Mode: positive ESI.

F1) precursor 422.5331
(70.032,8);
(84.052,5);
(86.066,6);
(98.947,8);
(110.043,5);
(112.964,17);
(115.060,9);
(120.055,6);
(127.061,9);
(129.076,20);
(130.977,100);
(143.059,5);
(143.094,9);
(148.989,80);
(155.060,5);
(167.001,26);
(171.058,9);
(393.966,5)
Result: Likely inorganic or metal-containing ion. RT = 2.5 min

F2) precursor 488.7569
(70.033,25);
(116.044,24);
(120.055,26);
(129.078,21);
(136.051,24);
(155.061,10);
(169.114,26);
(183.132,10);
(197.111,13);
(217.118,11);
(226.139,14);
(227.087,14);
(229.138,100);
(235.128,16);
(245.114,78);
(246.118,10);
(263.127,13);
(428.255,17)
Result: Formula: undetermined. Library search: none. RT = 2.9 min

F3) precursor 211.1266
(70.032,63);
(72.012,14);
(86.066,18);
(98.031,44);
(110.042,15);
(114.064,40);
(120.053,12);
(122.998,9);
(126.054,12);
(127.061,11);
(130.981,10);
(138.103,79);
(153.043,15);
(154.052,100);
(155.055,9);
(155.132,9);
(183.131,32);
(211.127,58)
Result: Neutral losses: CO to 183.131. Formula: undetermined. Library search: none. RT = 2.4 min

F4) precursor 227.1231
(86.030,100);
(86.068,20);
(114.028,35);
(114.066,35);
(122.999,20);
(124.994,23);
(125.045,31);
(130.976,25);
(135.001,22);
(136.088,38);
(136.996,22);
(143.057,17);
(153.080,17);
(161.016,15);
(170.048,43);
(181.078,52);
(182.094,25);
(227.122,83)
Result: Formula: undetermined. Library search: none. RT = 2.0 min

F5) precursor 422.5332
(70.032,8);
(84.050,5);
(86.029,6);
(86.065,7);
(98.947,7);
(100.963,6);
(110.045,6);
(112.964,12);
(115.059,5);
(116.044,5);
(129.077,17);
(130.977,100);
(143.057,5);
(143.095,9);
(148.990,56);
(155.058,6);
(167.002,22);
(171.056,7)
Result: Likely inorganic or metal-containing ion. RT = 2.5 min

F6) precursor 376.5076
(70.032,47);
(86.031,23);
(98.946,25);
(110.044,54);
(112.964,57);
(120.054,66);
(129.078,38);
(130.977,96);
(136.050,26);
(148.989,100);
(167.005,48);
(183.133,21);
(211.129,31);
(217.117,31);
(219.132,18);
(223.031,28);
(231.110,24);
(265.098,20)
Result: Likely inorganic or metal-containing ion. A better scan would help confirm this. RT = 3.1 min

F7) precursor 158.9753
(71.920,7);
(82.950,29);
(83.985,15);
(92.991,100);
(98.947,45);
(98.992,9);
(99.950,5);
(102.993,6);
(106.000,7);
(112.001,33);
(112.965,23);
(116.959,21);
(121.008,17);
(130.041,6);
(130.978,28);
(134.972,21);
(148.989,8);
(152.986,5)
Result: Likely inorganic or metal-containing ion. RT = 2.1 min

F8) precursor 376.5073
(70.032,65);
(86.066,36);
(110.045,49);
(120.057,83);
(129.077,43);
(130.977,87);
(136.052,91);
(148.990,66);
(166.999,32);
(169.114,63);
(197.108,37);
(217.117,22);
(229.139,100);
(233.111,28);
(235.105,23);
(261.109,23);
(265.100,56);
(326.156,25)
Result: Likely inorganic or metal-containing ion. A better scan would help confirm this. RT = 3.1 min

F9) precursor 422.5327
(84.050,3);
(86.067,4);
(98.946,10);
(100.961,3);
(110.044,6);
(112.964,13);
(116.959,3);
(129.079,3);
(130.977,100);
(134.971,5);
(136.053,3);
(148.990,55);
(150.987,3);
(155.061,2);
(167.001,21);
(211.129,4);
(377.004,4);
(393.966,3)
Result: Likely inorganic or metal-containing ion. RT = 3.1 min

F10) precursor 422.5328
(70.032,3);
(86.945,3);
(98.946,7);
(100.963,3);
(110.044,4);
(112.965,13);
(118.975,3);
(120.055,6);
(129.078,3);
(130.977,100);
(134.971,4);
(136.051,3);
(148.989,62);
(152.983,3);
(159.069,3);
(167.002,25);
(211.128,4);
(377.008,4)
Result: Likely inorganic or metal-containing ion. RT = 3.1 min

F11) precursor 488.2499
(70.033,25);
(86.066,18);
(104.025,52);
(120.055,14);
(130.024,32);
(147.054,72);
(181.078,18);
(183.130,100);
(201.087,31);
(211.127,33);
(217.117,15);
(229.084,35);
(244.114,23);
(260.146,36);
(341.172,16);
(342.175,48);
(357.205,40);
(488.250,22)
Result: Formula: undetermined. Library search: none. RT = 2.4 min

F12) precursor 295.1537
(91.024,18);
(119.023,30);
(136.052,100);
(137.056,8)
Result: Tentative formulas, best first: C16H23O5+ (score 0.11, explains 33%). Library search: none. RT = 2.0 min

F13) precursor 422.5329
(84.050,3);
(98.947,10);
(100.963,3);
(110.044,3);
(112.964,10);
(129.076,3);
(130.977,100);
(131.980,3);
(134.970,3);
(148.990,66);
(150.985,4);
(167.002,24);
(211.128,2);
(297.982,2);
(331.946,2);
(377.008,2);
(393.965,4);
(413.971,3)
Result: Likely inorganic or metal-containing ion. RT = 3.2 min

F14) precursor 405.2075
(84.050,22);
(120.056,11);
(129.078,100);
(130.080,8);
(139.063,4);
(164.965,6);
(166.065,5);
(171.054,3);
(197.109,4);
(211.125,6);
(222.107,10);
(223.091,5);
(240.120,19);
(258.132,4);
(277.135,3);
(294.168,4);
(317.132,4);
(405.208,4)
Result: Probably not a sample metabolite as such: magnesium adduct ion, MgC14H34N2O8Na+. RT = 2.2 min

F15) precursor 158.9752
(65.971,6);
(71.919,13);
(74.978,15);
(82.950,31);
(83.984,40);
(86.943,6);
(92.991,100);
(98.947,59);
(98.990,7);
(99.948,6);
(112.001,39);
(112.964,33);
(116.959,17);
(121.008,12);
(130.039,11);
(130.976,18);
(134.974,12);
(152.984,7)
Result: Likely inorganic or metal-containing ion. RT = 2.0 min

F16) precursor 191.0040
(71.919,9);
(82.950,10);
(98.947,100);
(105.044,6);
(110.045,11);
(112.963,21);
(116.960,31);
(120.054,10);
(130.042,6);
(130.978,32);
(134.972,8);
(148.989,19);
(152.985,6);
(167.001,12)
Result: Likely inorganic or metal-containing ion. RT = 2.4 min

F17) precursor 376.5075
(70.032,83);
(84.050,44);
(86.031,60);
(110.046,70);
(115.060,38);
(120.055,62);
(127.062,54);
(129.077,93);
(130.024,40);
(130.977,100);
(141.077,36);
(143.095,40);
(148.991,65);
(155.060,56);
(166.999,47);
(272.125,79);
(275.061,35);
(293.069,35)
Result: Likely inorganic or metal-containing ion. A better scan would help confirm this. RT = 2.5 min

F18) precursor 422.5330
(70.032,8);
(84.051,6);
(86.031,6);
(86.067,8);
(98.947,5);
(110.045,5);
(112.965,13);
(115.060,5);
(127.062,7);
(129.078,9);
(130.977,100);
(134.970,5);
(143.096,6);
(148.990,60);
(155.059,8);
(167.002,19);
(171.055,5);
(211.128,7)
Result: Likely inorganic or metal-containing ion. RT = 2.5 min

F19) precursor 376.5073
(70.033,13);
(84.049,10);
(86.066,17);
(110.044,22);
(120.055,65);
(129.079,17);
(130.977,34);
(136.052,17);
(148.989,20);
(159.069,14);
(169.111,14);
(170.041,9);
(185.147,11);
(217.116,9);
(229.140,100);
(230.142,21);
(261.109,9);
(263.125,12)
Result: Likely inorganic or metal-containing ion. A better scan would help confirm this. RT = 3.1 min

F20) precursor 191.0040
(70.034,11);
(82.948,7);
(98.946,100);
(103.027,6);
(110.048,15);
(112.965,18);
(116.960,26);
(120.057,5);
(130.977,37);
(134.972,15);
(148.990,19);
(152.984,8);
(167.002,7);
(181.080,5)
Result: Likely inorganic or metal-containing ion. RT = 2.4 min

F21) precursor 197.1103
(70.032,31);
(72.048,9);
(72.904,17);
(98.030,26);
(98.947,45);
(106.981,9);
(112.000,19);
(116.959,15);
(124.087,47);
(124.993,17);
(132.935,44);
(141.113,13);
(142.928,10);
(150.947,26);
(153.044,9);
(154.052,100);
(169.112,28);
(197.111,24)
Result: Formula: undetermined. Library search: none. RT = 2.3 min

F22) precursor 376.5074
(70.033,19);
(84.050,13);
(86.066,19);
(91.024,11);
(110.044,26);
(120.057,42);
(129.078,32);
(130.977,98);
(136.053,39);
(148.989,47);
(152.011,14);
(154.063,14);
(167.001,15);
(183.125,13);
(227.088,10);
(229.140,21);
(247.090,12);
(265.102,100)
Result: Likely inorganic or metal-containing ion. A better scan would help confirm this. RT = 3.2 min

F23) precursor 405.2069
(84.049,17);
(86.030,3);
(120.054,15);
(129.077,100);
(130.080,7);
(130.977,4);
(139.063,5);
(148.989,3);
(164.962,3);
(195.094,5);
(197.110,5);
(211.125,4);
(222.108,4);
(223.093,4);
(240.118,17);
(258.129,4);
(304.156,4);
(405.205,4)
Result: Probably not a sample metabolite as such: magnesium adduct ion, MgC14H34N2O8Na+. RT = 2.2 min

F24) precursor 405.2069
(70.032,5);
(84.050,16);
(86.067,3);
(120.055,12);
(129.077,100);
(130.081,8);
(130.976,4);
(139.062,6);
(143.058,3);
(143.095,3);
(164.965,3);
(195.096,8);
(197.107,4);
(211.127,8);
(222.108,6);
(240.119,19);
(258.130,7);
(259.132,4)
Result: Probably not a sample metabolite as such: magnesium adduct ion, MgC14H34N2O8Na+. RT = 2.3 min

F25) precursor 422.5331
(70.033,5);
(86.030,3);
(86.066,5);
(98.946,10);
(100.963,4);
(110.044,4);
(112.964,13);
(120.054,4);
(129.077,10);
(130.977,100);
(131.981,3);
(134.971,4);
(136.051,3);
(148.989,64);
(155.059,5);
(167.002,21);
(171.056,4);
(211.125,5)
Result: Likely inorganic or metal-containing ion. RT = 2.4 min

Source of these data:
Study organism: Skin microbe isolates
Acquired on: impact HD
Medium: TSB
Extract: SPE HLB, 100% MeOH elution
Material: culture extract of skin isolate
Setting: human skin isolate
Study: Human Skin Microbiome Isolates
MassIVE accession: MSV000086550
